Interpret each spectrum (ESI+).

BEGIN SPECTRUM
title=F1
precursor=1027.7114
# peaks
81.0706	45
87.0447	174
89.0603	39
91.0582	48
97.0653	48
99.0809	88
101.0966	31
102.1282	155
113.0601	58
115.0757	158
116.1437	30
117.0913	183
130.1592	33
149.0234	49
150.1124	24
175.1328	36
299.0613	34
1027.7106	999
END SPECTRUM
Tentative composition C51H104NaO18+. Observed at 71.9 min.
Fragment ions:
- 81.0706: C6H9+
- 87.0447: C4H7O2+
- 89.0603: C4H9O2+
- 97.0653: C6H9O+
- 99.0809: C6H11O+
- 101.0966: C6H13O+
- 113.0601: C6H9O2+
- 115.0757: C6H11O2+
- 117.0913: C6H13O2+
- 175.1328: C9H19O3+
- 1027.7106: precursor

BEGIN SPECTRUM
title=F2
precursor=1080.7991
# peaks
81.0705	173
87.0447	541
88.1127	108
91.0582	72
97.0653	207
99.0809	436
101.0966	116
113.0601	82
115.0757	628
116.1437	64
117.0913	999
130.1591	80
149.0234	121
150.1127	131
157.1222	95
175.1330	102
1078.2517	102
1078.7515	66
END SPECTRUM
Fragments with one fitting formula: 150.1127 C6H16NO3+, 130.1591 C8H20N+, 116.1437 C7H18N+, 88.1127 C5H14N+, 87.0447 C4H7O2+, 81.0705 C6H9+. Observed at 72.1 min.

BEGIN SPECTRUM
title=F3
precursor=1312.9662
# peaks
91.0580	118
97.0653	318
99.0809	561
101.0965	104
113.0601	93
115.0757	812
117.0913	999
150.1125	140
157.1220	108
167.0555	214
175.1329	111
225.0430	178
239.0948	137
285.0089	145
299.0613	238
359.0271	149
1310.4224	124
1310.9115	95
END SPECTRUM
Fragments with one fitting formula: 150.1125 C6H16NO3+. Observed at 72.2 min.

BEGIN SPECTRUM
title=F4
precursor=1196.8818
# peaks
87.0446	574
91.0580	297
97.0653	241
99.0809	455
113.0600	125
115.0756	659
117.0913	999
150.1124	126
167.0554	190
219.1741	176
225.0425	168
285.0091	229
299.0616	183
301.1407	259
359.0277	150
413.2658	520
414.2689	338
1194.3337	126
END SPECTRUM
Fragments with one fitting formula: 150.1124 C6H16NO3+, 87.0446 C4H7O2+. Observed at 72.2 min.

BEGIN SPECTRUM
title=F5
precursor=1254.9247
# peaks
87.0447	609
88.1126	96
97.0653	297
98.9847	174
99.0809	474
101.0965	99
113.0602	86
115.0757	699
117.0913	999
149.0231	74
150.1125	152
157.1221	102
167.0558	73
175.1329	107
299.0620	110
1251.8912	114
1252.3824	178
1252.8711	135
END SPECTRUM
Tentative composition C63H132NO22+. The call may need more than this one scan. Observed at 72.4 min.
Fragment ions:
- 87.0447: C4H7O2+
- 97.0653: C6H9O+
- 99.0809: C6H11O+
- 101.0965: C6H13O+
- 113.0602: C6H9O2+
- 115.0757: C6H11O2+
- 117.0913: C6H13O2+
- 150.1125: C6H16NO3+
- 157.1221: C9H17O2+
- 167.0558: C5H11O6+
- 175.1329: C9H19O3+
Ranked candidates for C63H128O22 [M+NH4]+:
- CC(O)COC(C)COC(C)COC(C)COC(C)COC(C)COC(C)COC(C)COC(C)COC(C)COC(C)COC(C)COC(C)COC(C)COC(C)COC(C)COC(C)COC(C)COC(C)COC(C)COC(C)CO (0.39)
- something else (0.61)

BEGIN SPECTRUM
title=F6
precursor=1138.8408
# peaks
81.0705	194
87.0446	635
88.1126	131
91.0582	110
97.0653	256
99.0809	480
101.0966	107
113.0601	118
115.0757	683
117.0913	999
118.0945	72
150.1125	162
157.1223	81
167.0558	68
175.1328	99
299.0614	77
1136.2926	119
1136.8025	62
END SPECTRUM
Fragments with one fitting formula: 150.1125 C6H16NO3+, 88.1126 C5H14N+, 87.0446 C4H7O2+, 81.0705 C6H9+. Observed at 72.4 min.

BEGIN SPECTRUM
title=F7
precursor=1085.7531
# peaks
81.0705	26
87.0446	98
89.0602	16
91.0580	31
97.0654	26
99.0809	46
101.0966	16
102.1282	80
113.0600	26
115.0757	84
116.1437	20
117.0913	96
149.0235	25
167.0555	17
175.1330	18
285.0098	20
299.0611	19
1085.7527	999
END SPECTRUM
Fragments with one fitting formula: 116.1437 C7H18N+, 102.1282 C6H16N+, 89.0602 C4H9O2+, 87.0446 C4H7O2+, 81.0705 C6H9+. Observed at 72.5 min.

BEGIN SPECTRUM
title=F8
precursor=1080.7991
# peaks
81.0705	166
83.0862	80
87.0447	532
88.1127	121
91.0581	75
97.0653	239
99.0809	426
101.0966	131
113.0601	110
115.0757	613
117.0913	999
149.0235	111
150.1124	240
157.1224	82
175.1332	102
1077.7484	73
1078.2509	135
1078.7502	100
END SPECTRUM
Fragments with one fitting formula: 150.1124 C6H16NO3+, 88.1127 C5H14N+, 87.0447 C4H7O2+, 83.0862 C6H11+, 81.0705 C6H9+. Observed at 72.5 min.

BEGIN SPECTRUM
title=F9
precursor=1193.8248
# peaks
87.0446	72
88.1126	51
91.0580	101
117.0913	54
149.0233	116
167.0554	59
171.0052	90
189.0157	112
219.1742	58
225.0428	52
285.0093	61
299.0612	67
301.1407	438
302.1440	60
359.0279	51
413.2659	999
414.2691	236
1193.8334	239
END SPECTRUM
Fragments with one fitting formula: 88.1126 C5H14N+, 87.0446 C4H7O2+. Observed at 72.6 min.

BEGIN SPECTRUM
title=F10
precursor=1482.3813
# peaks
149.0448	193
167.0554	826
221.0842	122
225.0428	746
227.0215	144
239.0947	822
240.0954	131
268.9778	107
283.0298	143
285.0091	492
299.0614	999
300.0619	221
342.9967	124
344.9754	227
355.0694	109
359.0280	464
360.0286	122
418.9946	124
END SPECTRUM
Likely siloxane background ion. Observed at 72.6 min.

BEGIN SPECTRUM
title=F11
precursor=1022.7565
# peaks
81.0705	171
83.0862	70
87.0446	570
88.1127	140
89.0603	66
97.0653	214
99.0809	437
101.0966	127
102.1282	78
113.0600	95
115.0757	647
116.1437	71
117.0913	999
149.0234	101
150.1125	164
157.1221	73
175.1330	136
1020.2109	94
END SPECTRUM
Tentative composition C51H108NO18+. The call may need more than this one scan. Observed at 72.6 min.
Fragment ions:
- 81.0705: C6H9+
- 83.0862: C6H11+
- 87.0446: C4H7O2+
- 89.0603: C4H9O2+
- 97.0653: C6H9O+
- 99.0809: C6H11O+
- 101.0966: C6H13O+
- 113.0600: C6H9O2+
- 115.0757: C6H11O2+
- 117.0913: C6H13O2+
- 150.1125: C6H16NO3+
- 157.1221: C9H17O2+
- 175.1330: C9H19O3+

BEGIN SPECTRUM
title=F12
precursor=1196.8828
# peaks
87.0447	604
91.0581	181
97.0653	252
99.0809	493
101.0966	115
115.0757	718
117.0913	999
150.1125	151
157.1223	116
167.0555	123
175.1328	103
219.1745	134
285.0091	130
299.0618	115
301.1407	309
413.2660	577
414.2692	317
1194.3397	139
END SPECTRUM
Fragments with one fitting formula: 150.1125 C6H16NO3+, 87.0447 C4H7O2+. Observed at 72.6 min.

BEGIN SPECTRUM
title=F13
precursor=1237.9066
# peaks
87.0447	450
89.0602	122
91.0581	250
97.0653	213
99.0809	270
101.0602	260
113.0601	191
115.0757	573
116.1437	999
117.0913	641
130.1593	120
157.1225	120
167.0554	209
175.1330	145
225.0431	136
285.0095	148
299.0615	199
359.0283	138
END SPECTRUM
Fragments with one fitting formula: 130.1593 C8H20N+, 116.1437 C7H18N+, 89.0602 C4H9O2+, 87.0447 C4H7O2+. Observed at 72.7 min.

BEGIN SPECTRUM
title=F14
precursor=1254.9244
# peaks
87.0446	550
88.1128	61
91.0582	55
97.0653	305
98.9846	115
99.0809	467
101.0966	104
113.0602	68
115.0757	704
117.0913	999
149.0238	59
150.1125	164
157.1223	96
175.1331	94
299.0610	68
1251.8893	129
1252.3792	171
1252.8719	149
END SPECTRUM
Fragments with one fitting formula: 150.1125 C6H16NO3+, 88.1128 C5H14N+, 87.0446 C4H7O2+. Observed at 72.8 min.

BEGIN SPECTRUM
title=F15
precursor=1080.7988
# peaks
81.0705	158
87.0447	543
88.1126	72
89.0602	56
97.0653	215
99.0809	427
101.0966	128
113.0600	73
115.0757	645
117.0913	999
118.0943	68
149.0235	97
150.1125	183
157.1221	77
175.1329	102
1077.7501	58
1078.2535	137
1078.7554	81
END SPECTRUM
Fragments with one fitting formula: 150.1125 C6H16NO3+, 89.0602 C4H9O2+, 88.1126 C5H14N+, 87.0447 C4H7O2+, 81.0705 C6H9+. Observed at 72.9 min.

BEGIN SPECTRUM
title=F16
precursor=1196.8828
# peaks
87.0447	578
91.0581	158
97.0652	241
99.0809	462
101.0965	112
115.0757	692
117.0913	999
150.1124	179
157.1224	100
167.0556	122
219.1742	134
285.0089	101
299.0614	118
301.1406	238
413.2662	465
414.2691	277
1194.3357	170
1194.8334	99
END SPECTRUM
Fragments with one fitting formula: 150.1124 C6H16NO3+, 87.0447 C4H7O2+. Observed at 73.0 min.

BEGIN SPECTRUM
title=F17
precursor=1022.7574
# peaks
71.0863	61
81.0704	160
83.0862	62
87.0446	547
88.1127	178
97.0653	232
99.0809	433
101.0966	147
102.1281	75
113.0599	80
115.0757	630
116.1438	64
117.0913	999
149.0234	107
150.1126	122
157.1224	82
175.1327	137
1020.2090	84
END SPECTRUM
Tentative composition C51H108NO18+. The call may need more than this one scan. Observed at 73.1 min.
Fragment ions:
- 71.0863: C5H11+
- 81.0704: C6H9+
- 83.0862: C6H11+
- 87.0446: C4H7O2+
- 97.0653: C6H9O+
- 99.0809: C6H11O+
- 101.0966: C6H13O+
- 113.0599: C6H9O2+
- 115.0757: C6H11O2+
- 117.0913: C6H13O2+
- 150.1126: C6H16NO3+
- 157.1224: C9H17O2+
- 175.1327: C9H19O3+

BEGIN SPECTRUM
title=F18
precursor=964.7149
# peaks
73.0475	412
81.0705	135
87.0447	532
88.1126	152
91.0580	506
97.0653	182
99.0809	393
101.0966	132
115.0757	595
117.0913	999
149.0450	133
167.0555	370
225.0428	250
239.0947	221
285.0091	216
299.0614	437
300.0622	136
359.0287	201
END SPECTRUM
Tentative composition C48H102NO17+. Observed at 73.2 min.
Fragment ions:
- 81.0705: C6H9+
- 87.0447: C4H7O2+
- 97.0653: C6H9O+
- 99.0809: C6H11O+
- 101.0966: C6H13O+
- 115.0757: C6H11O2+
- 117.0913: C6H13O2+
- 149.0450: C5H9O5+
- 167.0555: C5H11O6+
- 285.0091: C7H9O12+

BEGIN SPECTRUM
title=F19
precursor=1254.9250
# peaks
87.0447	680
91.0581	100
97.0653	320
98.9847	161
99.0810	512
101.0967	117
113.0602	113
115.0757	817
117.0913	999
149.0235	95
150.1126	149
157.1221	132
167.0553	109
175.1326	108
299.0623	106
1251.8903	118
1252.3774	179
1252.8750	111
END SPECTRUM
Tentative composition C63H132NO22+. The call may need more than this one scan. Observed at 73.2 min.
Fragment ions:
- 87.0447: C4H7O2+
- 97.0653: C6H9O+
- 99.0810: C6H11O+
- 101.0967: C6H13O+
- 113.0602: C6H9O2+
- 115.0757: C6H11O2+
- 117.0913: C6H13O2+
- 150.1126: C6H16NO3+
- 157.1221: C9H17O2+
- 167.0553: C5H11O6+
- 175.1326: C9H19O3+
Ranked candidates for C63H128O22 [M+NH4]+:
- CC(O)COC(C)COC(C)COC(C)COC(C)COC(C)COC(C)COC(C)COC(C)COC(C)COC(C)COC(C)COC(C)COC(C)COC(C)COC(C)COC(C)COC(C)COC(C)COC(C)COC(C)CO (0.46)
- something else (0.54)

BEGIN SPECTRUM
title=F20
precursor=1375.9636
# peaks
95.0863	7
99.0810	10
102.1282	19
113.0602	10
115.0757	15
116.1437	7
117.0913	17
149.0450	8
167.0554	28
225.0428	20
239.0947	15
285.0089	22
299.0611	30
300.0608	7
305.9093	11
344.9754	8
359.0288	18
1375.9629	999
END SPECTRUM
Likely siloxane background ion. Observed at 73.4 min.

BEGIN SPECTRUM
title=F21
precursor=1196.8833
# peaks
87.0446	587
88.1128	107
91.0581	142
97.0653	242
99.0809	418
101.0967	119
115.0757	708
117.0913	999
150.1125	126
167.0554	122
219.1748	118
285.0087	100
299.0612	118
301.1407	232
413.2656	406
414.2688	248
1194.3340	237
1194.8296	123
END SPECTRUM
Fragments with one fitting formula: 150.1125 C6H16NO3+, 88.1128 C5H14N+, 87.0446 C4H7O2+. Observed at 73.4 min.

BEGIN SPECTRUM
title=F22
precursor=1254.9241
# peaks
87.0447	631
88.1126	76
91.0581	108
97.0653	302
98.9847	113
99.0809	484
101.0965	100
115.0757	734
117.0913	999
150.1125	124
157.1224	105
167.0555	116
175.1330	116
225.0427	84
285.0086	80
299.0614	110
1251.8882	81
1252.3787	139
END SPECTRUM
Tentative composition C63H132NO22+. The call may need more than this one scan. Observed at 73.6 min.
Fragment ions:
- 87.0447: C4H7O2+
- 97.0653: C6H9O+
- 99.0809: C6H11O+
- 101.0965: C6H13O+
- 115.0757: C6H11O2+
- 117.0913: C6H13O2+
- 150.1125: C6H16NO3+
- 157.1224: C9H17O2+
- 167.0555: C5H11O6+
- 175.1330: C9H19O3+
- 285.0086: C7H9O12+
Ranked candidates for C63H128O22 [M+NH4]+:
- CC(O)COC(C)COC(C)COC(C)COC(C)COC(C)COC(C)COC(C)COC(C)COC(C)COC(C)COC(C)COC(C)COC(C)COC(C)COC(C)COC(C)COC(C)COC(C)COC(C)COC(C)CO (0.39)
- something else (0.61)

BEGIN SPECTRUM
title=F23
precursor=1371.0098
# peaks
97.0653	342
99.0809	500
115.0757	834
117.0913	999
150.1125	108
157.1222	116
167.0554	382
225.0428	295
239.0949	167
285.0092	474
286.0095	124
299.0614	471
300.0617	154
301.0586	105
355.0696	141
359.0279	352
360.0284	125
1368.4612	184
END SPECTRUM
Fragments with one fitting formula: 150.1125 C6H16NO3+. Observed at 73.6 min.

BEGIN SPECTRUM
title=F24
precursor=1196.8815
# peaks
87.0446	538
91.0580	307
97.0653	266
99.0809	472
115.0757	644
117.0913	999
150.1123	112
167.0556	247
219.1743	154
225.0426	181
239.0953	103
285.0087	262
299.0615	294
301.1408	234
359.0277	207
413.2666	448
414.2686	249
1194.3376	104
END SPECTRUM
Tentative composition C60H126NO21+. The call may need more than this one scan. Observed at 73.8 min.
Fragment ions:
- 87.0446: C4H7O2+
- 97.0653: C6H9O+
- 99.0809: C6H11O+
- 115.0757: C6H11O2+
- 117.0913: C6H13O2+
- 150.1123: C6H16NO3+
- 167.0556: C5H11O6+
- 219.1743: C15H23O+
- 285.0087: C7H9O12+
- 359.0277: C13H11O12+
- 413.2666: C26H37O4+

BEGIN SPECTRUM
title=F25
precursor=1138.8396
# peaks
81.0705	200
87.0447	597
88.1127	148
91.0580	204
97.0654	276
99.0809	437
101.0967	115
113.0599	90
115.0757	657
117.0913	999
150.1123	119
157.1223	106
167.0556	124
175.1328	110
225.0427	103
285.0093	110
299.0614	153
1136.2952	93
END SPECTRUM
Fragments with one fitting formula: 150.1123 C6H16NO3+, 88.1127 C5H14N+, 87.0447 C4H7O2+, 81.0705 C6H9+. Observed at 73.8 min.

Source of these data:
Source: Theonella swinhoei
Acquired on: Q Exactive
Study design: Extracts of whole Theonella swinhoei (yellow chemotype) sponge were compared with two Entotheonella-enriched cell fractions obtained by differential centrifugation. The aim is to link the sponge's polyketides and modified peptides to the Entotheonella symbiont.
Strain: yellow chemotype
Study: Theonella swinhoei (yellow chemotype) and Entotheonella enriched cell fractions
